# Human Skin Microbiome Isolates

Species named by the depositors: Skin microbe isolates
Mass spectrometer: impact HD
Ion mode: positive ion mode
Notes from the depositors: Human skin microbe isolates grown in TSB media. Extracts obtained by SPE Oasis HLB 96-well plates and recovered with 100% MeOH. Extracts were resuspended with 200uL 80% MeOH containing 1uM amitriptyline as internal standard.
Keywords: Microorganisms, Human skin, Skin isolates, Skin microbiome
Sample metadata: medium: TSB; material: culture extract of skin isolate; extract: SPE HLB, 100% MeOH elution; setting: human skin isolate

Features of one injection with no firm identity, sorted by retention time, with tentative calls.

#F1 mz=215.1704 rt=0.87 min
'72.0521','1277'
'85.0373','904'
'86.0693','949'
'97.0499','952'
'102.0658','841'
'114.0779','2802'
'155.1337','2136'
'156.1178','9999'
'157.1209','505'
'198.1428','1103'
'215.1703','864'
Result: Neutral losses: NH3 to 198.1428.

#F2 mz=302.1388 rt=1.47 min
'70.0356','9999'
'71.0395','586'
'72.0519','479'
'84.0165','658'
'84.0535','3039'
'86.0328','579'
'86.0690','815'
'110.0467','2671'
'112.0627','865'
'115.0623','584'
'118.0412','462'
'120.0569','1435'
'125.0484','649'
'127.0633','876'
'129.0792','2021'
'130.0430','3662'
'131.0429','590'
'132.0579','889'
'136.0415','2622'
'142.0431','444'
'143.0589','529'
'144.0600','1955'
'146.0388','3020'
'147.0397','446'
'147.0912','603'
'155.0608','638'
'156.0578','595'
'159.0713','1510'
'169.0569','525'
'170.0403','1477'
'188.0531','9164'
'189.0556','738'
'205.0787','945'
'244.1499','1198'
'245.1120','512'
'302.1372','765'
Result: By mass alone: 155.0608 C10H7N2+, 147.0912 C9H11N2+.

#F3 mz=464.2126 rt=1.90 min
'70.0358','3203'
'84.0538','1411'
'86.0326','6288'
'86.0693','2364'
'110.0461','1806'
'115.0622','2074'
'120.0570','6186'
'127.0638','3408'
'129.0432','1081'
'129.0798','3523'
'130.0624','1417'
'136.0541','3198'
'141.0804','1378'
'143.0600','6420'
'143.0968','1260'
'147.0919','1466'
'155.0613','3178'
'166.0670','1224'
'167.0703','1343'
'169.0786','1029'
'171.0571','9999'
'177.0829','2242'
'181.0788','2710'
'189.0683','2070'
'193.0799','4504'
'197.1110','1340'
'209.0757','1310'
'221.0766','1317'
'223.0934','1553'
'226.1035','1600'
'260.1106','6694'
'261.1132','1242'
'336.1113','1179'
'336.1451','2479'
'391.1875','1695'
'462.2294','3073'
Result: By mass alone: 167.0703 C9H11O3+, 147.0919 C9H11N2+, 143.0600 C9H7N2+.

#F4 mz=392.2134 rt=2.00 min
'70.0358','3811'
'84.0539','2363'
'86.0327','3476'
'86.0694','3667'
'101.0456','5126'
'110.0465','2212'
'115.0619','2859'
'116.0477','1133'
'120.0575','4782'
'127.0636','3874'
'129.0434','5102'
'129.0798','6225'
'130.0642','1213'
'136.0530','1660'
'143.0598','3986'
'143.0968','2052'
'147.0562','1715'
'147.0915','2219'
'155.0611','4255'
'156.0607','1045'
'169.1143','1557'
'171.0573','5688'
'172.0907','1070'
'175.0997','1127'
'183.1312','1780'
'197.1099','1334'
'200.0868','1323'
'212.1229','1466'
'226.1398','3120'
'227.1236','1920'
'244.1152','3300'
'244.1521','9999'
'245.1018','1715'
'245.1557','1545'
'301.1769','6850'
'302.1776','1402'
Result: By mass alone: 147.0915 C9H11N2+, 143.0598 C9H7N2+.

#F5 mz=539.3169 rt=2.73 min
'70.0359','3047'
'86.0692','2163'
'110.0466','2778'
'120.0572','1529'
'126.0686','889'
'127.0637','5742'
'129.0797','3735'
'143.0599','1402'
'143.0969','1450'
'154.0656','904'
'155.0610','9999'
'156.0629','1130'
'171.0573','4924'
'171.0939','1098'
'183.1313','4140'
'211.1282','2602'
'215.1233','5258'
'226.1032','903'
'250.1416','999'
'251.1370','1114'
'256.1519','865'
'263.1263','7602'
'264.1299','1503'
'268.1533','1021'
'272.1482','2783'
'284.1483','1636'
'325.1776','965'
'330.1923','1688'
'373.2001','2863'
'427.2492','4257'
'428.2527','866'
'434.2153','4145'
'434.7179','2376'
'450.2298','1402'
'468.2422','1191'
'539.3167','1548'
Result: By mass alone: 154.0656 C11H8N+, 143.0599 C9H7N2+.

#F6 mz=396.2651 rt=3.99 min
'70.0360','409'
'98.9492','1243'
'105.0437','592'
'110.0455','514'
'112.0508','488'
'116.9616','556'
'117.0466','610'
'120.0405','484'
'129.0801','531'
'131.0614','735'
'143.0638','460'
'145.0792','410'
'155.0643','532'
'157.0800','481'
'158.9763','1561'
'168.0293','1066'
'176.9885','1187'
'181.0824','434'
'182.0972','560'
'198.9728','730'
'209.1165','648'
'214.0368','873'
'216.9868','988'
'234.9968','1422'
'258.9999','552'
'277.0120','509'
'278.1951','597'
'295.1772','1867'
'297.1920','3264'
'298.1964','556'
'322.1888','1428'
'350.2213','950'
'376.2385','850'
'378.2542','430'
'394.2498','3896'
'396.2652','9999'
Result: Neutral losses: H2O to 378.2542. By mass alone: 112.0508 C4H6N3O+.

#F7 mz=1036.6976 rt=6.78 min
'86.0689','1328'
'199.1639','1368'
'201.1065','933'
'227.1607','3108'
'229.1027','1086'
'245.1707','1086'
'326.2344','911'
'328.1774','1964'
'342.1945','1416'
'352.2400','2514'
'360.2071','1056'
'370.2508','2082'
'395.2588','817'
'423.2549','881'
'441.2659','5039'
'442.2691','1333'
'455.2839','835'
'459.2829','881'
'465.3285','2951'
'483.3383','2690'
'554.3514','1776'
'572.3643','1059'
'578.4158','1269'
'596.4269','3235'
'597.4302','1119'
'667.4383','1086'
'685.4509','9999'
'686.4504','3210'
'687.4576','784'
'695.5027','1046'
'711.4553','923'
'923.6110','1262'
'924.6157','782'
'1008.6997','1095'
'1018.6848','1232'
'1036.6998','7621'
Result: Neutral losses: H2O to 1018.6848, CO to 1008.6997.

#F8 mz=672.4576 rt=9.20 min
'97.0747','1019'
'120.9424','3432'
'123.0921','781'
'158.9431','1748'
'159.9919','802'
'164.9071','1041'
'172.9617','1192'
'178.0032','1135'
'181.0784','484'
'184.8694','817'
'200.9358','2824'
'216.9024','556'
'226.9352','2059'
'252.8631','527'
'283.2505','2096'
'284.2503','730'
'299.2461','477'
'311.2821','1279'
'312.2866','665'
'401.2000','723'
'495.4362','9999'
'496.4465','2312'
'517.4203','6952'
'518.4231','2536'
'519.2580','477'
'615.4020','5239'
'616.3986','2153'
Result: Ion formula probably C34H68NNaO8P+.
